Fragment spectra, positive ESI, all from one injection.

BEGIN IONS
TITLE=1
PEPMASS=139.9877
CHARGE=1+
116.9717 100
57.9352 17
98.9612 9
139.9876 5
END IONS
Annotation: Likely inorganic or metal-containing ion. Confidence 0.80. RT 596 s.

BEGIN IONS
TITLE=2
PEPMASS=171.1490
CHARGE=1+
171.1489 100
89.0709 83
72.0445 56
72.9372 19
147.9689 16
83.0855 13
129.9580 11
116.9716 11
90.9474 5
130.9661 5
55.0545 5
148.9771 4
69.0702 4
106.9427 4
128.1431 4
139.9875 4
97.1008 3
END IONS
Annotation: [M+H]+ of C9H18N2O; best candidate, uncertain: 3-Cyclohexyl-1,1-dimethylurea, CN(C)C(=O)NC1CCCCC1. Confidence 0.59. RT 570 s.
Chance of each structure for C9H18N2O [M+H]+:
  3-Cyclohexyl-1,1-dimethylurea, CN(C)C(=O)NC1CCCCC1 (0.59)
  other (0.41)
Assigned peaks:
  55.0545 C4H7+
  69.0702 C5H9+
  72.0445 C3H6NO+ (C6H13N lost)
  83.0855 C6H11+ (C3H8N2O lost)
  89.0709 C3H9N2O+ (C6H10 lost)
  128.1431 C8H18N+ (HNCO lost)
  171.1489 precursor

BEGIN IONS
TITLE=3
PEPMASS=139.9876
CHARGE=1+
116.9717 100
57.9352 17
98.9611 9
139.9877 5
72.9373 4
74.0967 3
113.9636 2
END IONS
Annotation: Likely inorganic or metal-containing ion. A better scan would help confirm this. Confidence 0.78. RT 565 s.

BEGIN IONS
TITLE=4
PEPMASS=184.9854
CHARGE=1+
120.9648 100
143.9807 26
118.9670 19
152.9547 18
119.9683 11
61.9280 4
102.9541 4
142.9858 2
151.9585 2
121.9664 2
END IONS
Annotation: Likely inorganic or metal-containing ion. Confidence 0.80. RT 617 s.

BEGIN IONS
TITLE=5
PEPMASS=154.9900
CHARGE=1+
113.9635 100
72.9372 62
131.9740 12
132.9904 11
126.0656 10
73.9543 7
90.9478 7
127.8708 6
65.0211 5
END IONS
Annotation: Likely inorganic or metal-containing ion. Confidence 0.80. RT 591 s.

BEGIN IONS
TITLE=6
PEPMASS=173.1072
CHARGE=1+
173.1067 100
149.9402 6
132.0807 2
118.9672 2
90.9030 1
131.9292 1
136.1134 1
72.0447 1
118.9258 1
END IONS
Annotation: Likely inorganic or metal-containing ion. Confidence 0.80. RT 569 s.

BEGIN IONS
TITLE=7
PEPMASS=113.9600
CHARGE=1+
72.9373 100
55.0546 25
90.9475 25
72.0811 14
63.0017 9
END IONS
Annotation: Likely inorganic or metal-containing ion. Confidence 0.80. RT 568 s.

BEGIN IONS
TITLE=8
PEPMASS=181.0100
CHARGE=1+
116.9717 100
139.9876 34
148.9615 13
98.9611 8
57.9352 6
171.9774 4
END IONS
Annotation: Likely inorganic or metal-containing ion. Confidence 0.80. RT 578 s.

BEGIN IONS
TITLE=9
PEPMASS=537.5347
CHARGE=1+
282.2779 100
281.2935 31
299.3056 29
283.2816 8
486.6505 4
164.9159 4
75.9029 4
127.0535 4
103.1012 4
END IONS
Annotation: Tentatively N-[2-(hexadecanoylamino)ethyl]hexadecanamide, CCCCCCCCCCCCCCCC(=O)NCCNC(=O)CCCCCCCCCCCCCCC or a related isomer (C34H68N2O2, [M+H]+). Likely class: Fatty Acyls. Confidence 0.67. RT 580 s.
Chance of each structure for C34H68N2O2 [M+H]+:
  N-[2-(hexadecanoylamino)ethyl]hexadecanamide, CCCCCCCCCCCCCCCC(=O)NCCNC(=O)CCCCCCCCCCCCCCC (0.67)
  other (0.33)
Assigned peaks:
  282.2779 C18H36NO+
  299.3056 C18H39N2O+

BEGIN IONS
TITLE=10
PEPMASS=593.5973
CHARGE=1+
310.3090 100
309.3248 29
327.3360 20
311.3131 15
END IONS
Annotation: [M+H]+ of C38H76N2O2; probably CCCCCCCCCCCCCCCCCC(=O)NCCNC(=O)CCCCCCCCCCCCCCCCC or a near isomer. Confidence 0.75. RT 580 s.
Chance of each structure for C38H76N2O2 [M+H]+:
  CCCCCCCCCCCCCCCCCC(=O)NCCNC(=O)CCCCCCCCCCCCCCCCC (0.75)
  other (0.25)
Assigned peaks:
  310.3090 C20H40NO+
  327.3360 C20H43N2O+

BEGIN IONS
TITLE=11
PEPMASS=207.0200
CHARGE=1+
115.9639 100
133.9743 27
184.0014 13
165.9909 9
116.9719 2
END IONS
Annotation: Likely inorganic or metal-containing ion. A better scan would help confirm this. Confidence 0.78. RT 606 s.

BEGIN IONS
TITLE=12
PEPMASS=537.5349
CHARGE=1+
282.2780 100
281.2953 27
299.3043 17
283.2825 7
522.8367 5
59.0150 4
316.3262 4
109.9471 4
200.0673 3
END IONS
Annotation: Tentatively N-[2-(hexadecanoylamino)ethyl]hexadecanamide, CCCCCCCCCCCCCCCC(=O)NCCNC(=O)CCCCCCCCCCCCCCC or a related isomer (C34H68N2O2, [M+H]+). Confidence 0.67. RT 601 s.
Chance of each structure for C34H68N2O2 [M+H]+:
  N-[2-(hexadecanoylamino)ethyl]hexadecanamide, CCCCCCCCCCCCCCCC(=O)NCCNC(=O)CCCCCCCCCCCCCCC (0.67)
  other (0.33)
Assigned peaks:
  281.2953 C18H37N2+
  282.2780 C18H36NO+
  299.3043 C18H39N2O+

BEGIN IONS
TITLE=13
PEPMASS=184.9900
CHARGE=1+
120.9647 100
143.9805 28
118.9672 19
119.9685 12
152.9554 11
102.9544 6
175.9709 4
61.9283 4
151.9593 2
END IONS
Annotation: Likely inorganic or metal-containing ion. Confidence 0.80. RT 597 s.

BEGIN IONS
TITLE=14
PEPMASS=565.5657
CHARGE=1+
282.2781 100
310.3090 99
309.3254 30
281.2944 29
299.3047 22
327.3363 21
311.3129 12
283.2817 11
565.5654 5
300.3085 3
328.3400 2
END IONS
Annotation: [M+H]+ of C36H72N2O2; probably N-[2-(hexadecanoylamino)ethyl]octadecanamide, CCCCCCCCCCCCCCCCCC(=O)NCCNC(=O)CCCCCCCCCCCCCCC or a near isomer. Likely class: Fatty Acyls. Confidence 0.73. RT 587 s.
Chance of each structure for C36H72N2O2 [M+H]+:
  N-[2-(hexadecanoylamino)ethyl]octadecanamide, CCCCCCCCCCCCCCCCCC(=O)NCCNC(=O)CCCCCCCCCCCCCCC (0.73)
  other (0.27)
Assigned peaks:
  281.2944 C18H37N2+
  282.2781 C18H36NO+
  299.3047 C18H39N2O+
  309.3254 C20H41N2+
  310.3090 C20H40NO+
  327.3363 C20H43N2O+
  565.5654 precursor

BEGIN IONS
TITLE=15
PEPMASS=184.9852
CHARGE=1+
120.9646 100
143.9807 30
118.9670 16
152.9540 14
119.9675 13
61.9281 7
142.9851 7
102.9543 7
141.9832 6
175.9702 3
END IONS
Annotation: Likely inorganic or metal-containing ion. Confidence 0.80. RT 586 s.

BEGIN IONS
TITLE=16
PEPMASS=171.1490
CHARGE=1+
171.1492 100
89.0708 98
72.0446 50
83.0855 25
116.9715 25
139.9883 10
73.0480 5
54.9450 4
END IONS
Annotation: [M+H]+ of C9H18N2O; best candidate, uncertain: 3-Cyclohexyl-1,1-dimethylurea, CN(C)C(=O)NC1CCCCC1. Confidence 0.57. RT 612 s.
Chance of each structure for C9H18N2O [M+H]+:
  3-Cyclohexyl-1,1-dimethylurea, CN(C)C(=O)NC1CCCCC1 (0.57)
  other (0.43)
Assigned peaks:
  72.0446 C3H6NO+ (C6H13N lost)
  83.0855 C6H11+ (C3H8N2O lost)
  89.0708 C3H9N2O+ (C6H10 lost)
  171.1492 precursor

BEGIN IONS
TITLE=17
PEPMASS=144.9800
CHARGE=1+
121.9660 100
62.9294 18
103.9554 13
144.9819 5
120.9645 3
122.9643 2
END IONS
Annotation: Likely inorganic or metal-containing ion. A better scan would help confirm this. Confidence 0.78. RT 579 s.

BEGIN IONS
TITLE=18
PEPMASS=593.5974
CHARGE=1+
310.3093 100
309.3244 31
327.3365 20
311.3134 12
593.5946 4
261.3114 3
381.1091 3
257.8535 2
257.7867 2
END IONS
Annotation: Ion formula probably C38H77N2O2+. The call may need more than this one scan. Confidence 0.77. RT 600 s.
Chance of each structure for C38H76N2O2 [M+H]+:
  CCCCCCCCCCCCCCCCCC(=O)NCCNC(=O)CCCCCCCCCCCCCCCCC (0.52)
  N-(2-aminoethyl)-N-octadecanoyloctadecanamide, CCCCCCCCCCCCCCCCCC(=O)N(CCN)C(=O)CCCCCCCCCCCCCCCCC (0.03)
  other (0.45)
Assigned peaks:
  310.3093 C20H40NO+
  327.3365 C20H43N2O+
  593.5946 precursor

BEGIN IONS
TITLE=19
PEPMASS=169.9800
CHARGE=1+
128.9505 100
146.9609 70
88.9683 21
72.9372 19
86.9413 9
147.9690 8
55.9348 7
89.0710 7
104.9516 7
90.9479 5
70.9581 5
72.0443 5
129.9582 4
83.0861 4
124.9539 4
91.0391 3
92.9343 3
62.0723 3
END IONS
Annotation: Likely inorganic or metal-containing ion. Confidence 0.80. RT 580 s.

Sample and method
Mass spectrometer: Q Exactive
Study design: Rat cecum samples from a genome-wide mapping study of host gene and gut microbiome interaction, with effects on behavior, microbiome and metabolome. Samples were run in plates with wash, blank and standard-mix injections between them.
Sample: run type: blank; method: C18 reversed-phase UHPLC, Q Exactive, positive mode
Study: SEED - Rat Cecum
